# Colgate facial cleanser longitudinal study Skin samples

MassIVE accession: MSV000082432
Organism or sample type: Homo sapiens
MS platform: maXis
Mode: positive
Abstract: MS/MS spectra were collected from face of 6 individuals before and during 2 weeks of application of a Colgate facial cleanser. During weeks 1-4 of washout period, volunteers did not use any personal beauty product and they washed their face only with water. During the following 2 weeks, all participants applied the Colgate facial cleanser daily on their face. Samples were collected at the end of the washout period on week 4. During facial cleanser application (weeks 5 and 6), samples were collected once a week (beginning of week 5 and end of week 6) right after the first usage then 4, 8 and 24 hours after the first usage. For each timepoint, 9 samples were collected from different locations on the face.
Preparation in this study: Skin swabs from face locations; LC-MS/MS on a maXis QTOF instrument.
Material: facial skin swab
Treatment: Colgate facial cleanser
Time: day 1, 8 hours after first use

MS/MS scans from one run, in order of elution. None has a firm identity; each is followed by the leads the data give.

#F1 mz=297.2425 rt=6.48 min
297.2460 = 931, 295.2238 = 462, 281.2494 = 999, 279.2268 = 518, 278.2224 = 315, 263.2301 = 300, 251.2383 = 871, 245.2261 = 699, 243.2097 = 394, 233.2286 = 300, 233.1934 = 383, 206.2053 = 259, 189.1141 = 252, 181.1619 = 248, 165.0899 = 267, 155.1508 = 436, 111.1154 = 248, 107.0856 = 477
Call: The ion is C18H33O3+.

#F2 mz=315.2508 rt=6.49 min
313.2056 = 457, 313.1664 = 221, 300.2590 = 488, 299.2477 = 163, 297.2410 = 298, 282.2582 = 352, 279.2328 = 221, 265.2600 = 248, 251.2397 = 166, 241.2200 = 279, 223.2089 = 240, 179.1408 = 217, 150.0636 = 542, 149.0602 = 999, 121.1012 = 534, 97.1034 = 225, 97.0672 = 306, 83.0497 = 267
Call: The ion is C18H35O4+. This scan alone may not settle the call. Much of the strong signal is not assigned to this ion.

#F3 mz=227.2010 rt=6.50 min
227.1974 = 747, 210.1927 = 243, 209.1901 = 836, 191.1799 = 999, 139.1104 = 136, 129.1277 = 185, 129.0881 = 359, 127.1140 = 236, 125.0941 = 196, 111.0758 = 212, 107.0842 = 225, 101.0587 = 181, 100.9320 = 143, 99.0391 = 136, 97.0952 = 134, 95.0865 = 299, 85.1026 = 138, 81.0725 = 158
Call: Losses from the precursor: 2 H2O to 191.1799. By mass alone: 95.0865 C7H11+, 85.1026 C6H13+.

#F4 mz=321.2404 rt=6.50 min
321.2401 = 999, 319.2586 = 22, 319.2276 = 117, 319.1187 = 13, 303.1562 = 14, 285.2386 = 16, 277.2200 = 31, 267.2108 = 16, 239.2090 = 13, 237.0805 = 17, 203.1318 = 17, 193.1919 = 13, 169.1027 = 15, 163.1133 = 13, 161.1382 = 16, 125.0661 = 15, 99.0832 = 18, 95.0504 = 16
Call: Losses from the precursor: 3 H2O to 267.2108. By mass alone: 95.0504 C6H7O+. Candidate ion formulas, none certain: C20H33O3+ (31% of fragment height).

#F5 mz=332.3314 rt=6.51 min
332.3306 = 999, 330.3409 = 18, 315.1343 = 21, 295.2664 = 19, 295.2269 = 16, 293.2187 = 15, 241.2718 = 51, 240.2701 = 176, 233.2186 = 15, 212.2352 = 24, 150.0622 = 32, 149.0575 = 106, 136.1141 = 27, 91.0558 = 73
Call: The ion is C23H42N+. This scan alone may not settle the call.

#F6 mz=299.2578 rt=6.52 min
299.2561 = 81 "precursor", 282.2513 = 217, 281.2478 = 999 "C18H33O2+ loss of H2O", 279.2331 = 133, 263.2357 = 470 "C18H31O+ loss of 2 H2O", 261.2238 = 81, 245.2274 = 105 "C18H29+ loss of 3 H2O", 225.1930 = 98, 207.1737 = 171, 199.1698 = 94 "C12H23O2+", 193.1596 = 82, 191.1784 = 118, 189.1647 = 157, 161.1356 = 98, 149.1340 = 92 "C11H17+", 133.1011 = 116 "C10H13+", 111.1164 = 167 "C8H15+", 95.0857 = 245 "C7H11+"
Call: The ion is C18H35O3+. This scan alone may not settle the call. (p = 0.97)

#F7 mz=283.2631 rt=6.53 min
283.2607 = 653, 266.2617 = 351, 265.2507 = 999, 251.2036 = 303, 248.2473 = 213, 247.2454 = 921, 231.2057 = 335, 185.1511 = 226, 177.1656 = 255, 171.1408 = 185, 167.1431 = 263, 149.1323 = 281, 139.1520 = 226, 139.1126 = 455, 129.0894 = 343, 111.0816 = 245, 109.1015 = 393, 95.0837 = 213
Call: By mass alone: 111.0816 C7H11O+, 109.1015 C8H13+.

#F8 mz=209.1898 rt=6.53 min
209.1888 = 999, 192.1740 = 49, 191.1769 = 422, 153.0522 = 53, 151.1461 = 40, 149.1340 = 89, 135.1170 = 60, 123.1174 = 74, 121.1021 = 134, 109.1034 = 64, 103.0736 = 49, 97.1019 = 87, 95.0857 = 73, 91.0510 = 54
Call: The ion is C14H25O+. This scan alone may not settle the call.

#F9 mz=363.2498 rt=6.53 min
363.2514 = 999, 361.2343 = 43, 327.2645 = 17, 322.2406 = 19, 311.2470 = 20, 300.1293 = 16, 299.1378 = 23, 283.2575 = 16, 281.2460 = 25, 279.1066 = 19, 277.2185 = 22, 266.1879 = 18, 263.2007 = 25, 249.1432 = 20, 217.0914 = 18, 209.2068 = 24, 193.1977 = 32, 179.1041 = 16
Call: Best ion formula, uncertain: C20H36NaO4+.

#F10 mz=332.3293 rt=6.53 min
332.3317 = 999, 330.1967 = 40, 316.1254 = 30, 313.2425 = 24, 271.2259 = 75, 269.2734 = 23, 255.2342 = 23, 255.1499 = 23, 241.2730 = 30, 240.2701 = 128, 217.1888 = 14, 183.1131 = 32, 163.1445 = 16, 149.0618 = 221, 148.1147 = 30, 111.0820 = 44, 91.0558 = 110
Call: The ion is C23H42N+.

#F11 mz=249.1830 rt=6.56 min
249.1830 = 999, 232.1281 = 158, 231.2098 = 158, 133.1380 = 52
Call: Best ion formula, uncertain: C14H26NaO2+. This scan alone may not settle the call.

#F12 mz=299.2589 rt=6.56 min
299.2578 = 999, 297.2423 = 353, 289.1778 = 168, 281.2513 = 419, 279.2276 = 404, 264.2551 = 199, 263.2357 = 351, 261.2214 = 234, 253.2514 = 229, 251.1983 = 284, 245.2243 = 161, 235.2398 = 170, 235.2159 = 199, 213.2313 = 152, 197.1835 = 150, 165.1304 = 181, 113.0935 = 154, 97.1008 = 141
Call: Best ion formula, uncertain: C18H35O3+.

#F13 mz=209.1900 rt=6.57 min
209.1900 = 999 "precursor", 192.1877 = 26, 191.1791 = 252 "C14H23+ loss of H2O", 137.1336 = 34 "C10H17+ loss of C4H8O", 136.1190 = 15, 135.1189 = 30, 127.1092 = 21, 125.1285 = 15, 121.0983 = 26, 113.0941 = 19, 111.1176 = 84 "C8H15+ loss of C6H10O", 111.0815 = 18 "C7H11O+ loss of C7H14", 109.0991 = 40, 107.0845 = 23 "C8H11+", 99.0776 = 20, 95.0826 = 18, 93.0688 = 34, 91.0554 = 22 "C7H7+"
Call: The ion is C14H25O+. This scan alone may not settle the call. (p = 0.98)

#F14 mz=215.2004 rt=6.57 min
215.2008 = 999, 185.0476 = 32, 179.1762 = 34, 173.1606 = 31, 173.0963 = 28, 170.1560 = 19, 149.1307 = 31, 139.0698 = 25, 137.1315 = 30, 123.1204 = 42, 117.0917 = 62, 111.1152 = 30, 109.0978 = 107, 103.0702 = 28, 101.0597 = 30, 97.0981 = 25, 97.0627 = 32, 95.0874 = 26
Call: The ion is C13H27O2+.

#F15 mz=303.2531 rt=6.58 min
289.1641 = 84, 286.2452 = 91, 285.2446 = 999 "C17H33O3+ loss of H2O", 271.1581 = 84, 267.2348 = 103 "C17H31O2+ loss of 2 H2O", 235.1723 = 127, 227.2778 = 96, 213.2306 = 100, 211.2157 = 294, 211.2009 = 363, 191.1762 = 84, 161.0945 = 116, 129.0781 = 111, 113.0624 = 89, 109.1003 = 162 "C8H13+", 97.1028 = 147, 95.0830 = 91, 91.0540 = 147 "C7H7+"
Call: Likely the lipid MG 14:0 (C17H34O4, [M+H]+). (p = 0.75)
